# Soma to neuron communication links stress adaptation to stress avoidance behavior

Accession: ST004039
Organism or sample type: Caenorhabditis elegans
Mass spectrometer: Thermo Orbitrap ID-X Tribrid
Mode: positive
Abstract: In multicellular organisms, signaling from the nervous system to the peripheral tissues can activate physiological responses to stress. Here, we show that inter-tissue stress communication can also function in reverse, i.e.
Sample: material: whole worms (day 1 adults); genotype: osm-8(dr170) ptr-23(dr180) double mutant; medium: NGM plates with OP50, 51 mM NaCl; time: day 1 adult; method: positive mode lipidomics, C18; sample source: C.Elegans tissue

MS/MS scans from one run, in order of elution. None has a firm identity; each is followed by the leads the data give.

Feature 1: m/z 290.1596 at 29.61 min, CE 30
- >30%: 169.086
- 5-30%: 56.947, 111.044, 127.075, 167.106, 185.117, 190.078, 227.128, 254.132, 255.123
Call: C13H24NO6+; most likely C13H20O6 as [M+NH4]+. No structure assigned. Estimated probability 0.77.
Peaks:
  m/z 111.044 C6H7O2+ (C7H17NO4 lost)
  m/z 127.075 C7H11O2+ (C6H13NO4 lost)
  m/z 167.106 C10H15O2+ (C3H9NO4 lost)
  m/z 169.086 C9H13O3+ (C4H11NO3 lost)
  m/z 185.117 C10H17O3+ (C3H7NO3 lost)
  m/z 227.128 C12H19O4+ (CH5NO2 lost)
  m/z 255.123 C13H19O5+ (H2O + NH3 lost)

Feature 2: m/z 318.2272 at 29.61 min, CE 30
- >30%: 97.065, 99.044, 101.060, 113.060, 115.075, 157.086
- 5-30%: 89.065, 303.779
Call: Best ion formula, uncertain: C16H32NO5+. Estimated probability 0.83. The spectrum may be mixed.
Peaks:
  m/z 97.065 C6H9O+
  m/z 99.044 C5H7O2+
  m/z 101.060 C5H9O2+
  m/z 113.060 C6H9O2+
  m/z 115.075 C6H11O2+
  m/z 157.086 C8H13O3+ (C8H19NO2 lost)

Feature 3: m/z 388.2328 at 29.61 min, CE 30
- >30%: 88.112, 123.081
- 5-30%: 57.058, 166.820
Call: Best ion formula, uncertain: C19H34NO7+. Estimated probability 0.88. The spectrum may be mixed.
Peaks:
  m/z 88.112 C5H14N+
  m/z 123.081 C8H11O+

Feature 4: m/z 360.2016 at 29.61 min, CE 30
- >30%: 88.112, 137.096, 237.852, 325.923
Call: Best ion formula, uncertain: C17H30NO7+. A better scan would help confirm this. Estimated probability 0.83. The spectrum may be mixed.
Peaks:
  m/z 88.112 C5H14N+
  m/z 137.096 C9H13O+

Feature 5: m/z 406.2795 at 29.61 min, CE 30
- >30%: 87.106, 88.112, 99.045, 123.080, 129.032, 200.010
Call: Best ion formula, uncertain: C20H40NO7+. A better scan would help confirm this. Estimated probability 0.81. The spectrum may be mixed.
Peaks:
  m/z 88.112 C5H14N+
  m/z 123.080 C8H11O+
  m/z 129.032 C9H5O+

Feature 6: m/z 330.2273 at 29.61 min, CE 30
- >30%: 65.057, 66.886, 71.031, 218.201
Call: Best ion formula, uncertain: C17H32NO5+. A better scan would help confirm this. Some main peaks are unassigned, so the spectrum may be mixed. The spectrum may be mixed.

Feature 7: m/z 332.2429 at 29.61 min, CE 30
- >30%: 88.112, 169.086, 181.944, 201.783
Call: Best ion formula, uncertain: C17H34NO5+. Estimated probability 0.54. The spectrum may be mixed.
Peaks:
  m/z 88.112 C5H14N+
  m/z 169.086 C9H13O3+ (C8H21NO2 lost)

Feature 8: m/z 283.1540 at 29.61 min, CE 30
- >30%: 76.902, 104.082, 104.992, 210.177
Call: The ion is C15H23O5+. Possibly formed in the source. Some main peaks are unassigned, so the spectrum may be mixed. The spectrum may be mixed.

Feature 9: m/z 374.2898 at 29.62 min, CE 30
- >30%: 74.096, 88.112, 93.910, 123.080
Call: Best ion formula, uncertain: C20H40NO5+. A better scan would help confirm this. Estimated probability 0.83. The spectrum may be mixed.
Peaks:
  m/z 74.096 C4H12N+
  m/z 88.112 C5H14N+
  m/z 123.080 C8H11O+

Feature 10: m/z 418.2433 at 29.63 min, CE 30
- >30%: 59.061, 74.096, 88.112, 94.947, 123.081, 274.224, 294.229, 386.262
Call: Best ion formula, uncertain: C20H36NO8+. A better scan would help confirm this. The spectrum may be mixed.

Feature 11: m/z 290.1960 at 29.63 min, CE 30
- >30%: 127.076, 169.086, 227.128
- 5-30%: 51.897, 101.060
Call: Best ion formula, uncertain: C14H28NO5+. Some main peaks are unassigned, so the spectrum may be mixed. The spectrum may be mixed.

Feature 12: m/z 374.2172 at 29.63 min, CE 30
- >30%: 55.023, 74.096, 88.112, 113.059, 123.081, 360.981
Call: Best ion formula, uncertain: C18H32NO7+. A better scan would help confirm this. Estimated probability 0.71. The spectrum may be mixed.
Peaks:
  m/z 74.096 C4H12N+
  m/z 88.112 C5H14N+
  m/z 113.059 C6H9O2+
  m/z 123.081 C8H11O+

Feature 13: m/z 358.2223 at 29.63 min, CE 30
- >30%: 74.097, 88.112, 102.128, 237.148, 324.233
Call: Best ion formula, uncertain: C18H32NO6+. Estimated probability 0.88. The spectrum may be mixed.
Peaks:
  m/z 74.097 C4H12N+
  m/z 88.112 C5H14N+
  m/z 102.128 C6H16N+
  m/z 237.148 C14H21O3+ (C4H11NO3 lost)

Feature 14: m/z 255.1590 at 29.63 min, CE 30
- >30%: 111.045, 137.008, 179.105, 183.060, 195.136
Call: Best ion formula, uncertain: C14H23O4+. A better scan would help confirm this. The spectrum may be mixed.

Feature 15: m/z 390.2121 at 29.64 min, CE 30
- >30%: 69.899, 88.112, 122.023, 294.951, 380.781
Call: Best ion formula, uncertain: C18H32NO8+. A better scan would help confirm this. Some main peaks are unassigned, so the spectrum may be mixed. The spectrum may be mixed.

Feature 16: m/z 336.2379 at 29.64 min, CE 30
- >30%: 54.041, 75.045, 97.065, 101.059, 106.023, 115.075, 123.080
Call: Best ion formula, uncertain: C16H34NO6+. Estimated probability 0.84. The spectrum may be mixed.
Peaks:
  m/z 75.045 C3H7O2+
  m/z 97.065 C6H9O+
  m/z 101.059 C5H9O2+
  m/z 115.075 C6H11O2+
  m/z 123.080 C8H11O+

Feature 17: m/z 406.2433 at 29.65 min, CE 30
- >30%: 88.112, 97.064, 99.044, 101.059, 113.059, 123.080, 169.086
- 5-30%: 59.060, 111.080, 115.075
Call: Best ion formula, uncertain: C19H36NO8+. Estimated probability 0.76.
Peaks:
  m/z 97.064 C6H9O+
  m/z 99.044 C5H7O2+
  m/z 101.059 C5H9O2+
  m/z 111.080 C7H11O+
  m/z 113.059 C6H9O2+
  m/z 115.075 C6H11O2+
  m/z 123.080 C8H11O+
  m/z 169.086 C9H13O3+

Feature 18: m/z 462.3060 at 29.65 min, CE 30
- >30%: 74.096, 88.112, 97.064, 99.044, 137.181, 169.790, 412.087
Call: Best ion formula, uncertain: C23H44NO8+. This ion alone may not settle the call. Estimated probability 0.60. The spectrum may be mixed.
Peaks:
  m/z 74.096 C4H12N+
  m/z 88.112 C5H14N+
  m/z 97.064 C6H9O+
  m/z 99.044 C5H7O2+

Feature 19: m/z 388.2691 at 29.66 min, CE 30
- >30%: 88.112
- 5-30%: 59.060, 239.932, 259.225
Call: Best ion formula, uncertain: C20H38NO6+. Estimated probability 0.68. The spectrum may be mixed.
Peaks:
  m/z 88.112 C5H14N+
  m/z 259.225 C15H31O3+ (C5H7NO3 lost)

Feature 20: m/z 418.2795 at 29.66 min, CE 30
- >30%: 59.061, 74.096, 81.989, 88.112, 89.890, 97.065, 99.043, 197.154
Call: Best ion formula, uncertain: C21H40NO7+. A better scan would help confirm this. Estimated probability 0.88. The spectrum may be mixed.
Peaks:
  m/z 74.096 C4H12N+
  m/z 88.112 C5H14N+
  m/z 97.065 C6H9O+
  m/z 99.043 C5H7O2+
  m/z 197.154 C12H21O2+

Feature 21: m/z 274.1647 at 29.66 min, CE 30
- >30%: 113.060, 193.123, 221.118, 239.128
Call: C13H24NO5+; most likely C13H20O5 as [M+NH4]+. No structure assigned.

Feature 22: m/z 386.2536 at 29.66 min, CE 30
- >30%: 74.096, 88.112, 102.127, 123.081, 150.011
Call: Best ion formula, uncertain: C20H36NO6+. A better scan would help confirm this. Estimated probability 0.88. The spectrum may be mixed.
Peaks:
  m/z 74.096 C4H12N+
  m/z 88.112 C5H14N+
  m/z 102.127 C6H16N+

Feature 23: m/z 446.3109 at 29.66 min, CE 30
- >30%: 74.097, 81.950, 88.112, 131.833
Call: Best ion formula, uncertain: C23H44NO7+. A better scan would help confirm this. Estimated probability 0.72. The spectrum may be mixed.
Peaks:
  m/z 74.097 C4H12N+
  m/z 88.112 C5H14N+

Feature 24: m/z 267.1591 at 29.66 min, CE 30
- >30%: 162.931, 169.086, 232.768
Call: Best ion formula, uncertain: C15H23O4+.

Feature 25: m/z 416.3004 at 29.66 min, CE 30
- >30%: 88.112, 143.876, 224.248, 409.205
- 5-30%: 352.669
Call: Best ion formula, uncertain: C22H42NO6+. A better scan would help confirm this. Estimated probability 0.71. The spectrum may be mixed.
Peaks:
  m/z 88.112 C5H14N+

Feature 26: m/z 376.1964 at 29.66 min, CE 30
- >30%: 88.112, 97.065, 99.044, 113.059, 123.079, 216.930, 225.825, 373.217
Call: Best ion formula, uncertain: C17H30NO8+. Estimated probability 0.57. The spectrum may be mixed.
Peaks:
  m/z 88.112 C5H14N+
  m/z 97.065 C6H9O+
  m/z 99.044 C5H7O2+
  m/z 113.059 C6H9O2+
  m/z 123.079 C8H11O+

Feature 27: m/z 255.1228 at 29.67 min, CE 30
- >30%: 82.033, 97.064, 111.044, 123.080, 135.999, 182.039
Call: Best ion formula, uncertain: C13H19O5+. A better scan would help confirm this. Estimated probability 0.77. The spectrum may be mixed.
Peaks:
  m/z 97.064 C6H9O+ (C7H10O4 lost)
  m/z 111.044 C6H7O2+ (C7H12O3 lost)
  m/z 123.080 C8H11O+ (C5H8O4 lost)

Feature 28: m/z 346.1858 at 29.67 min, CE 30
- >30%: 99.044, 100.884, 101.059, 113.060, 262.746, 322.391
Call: Best ion formula, uncertain: C16H28NO7+. Estimated probability 0.59. The spectrum may be mixed.
Peaks:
  m/z 99.044 C5H7O2+
  m/z 101.059 C5H9O2+
  m/z 113.060 C6H9O2+

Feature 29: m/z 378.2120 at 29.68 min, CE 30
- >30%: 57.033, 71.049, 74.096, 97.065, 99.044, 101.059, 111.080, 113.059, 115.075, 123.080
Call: Best ion formula, uncertain: C17H32NO8+. A better scan would help confirm this. Estimated probability 0.89.
Peaks:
  m/z 57.033 C3H5O+
  m/z 71.049 C4H7O+
  m/z 97.065 C6H9O+
  m/z 99.044 C5H7O2+
  m/z 101.059 C5H9O2+
  m/z 111.080 C7H11O+
  m/z 113.059 C6H9O2+
  m/z 115.075 C6H11O2+
  m/z 123.080 C8H11O+

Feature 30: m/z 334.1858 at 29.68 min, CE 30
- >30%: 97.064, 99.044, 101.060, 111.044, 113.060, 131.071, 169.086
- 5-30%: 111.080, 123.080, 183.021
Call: C15H28NO7+; most likely C15H24O7 as [M+NH4]+. No structure assigned. Estimated probability 0.78. The spectrum may be mixed.
Peaks:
  m/z 97.064 C6H9O+
  m/z 99.044 C5H7O2+
  m/z 101.060 C5H9O2+
  m/z 111.044 C6H7O2+
  m/z 111.080 C7H11O+
  m/z 113.060 C6H9O2+
  m/z 123.080 C8H11O+
  m/z 131.071 C6H11O3+
  m/z 169.086 C9H13O3+ (C6H15NO4 lost)
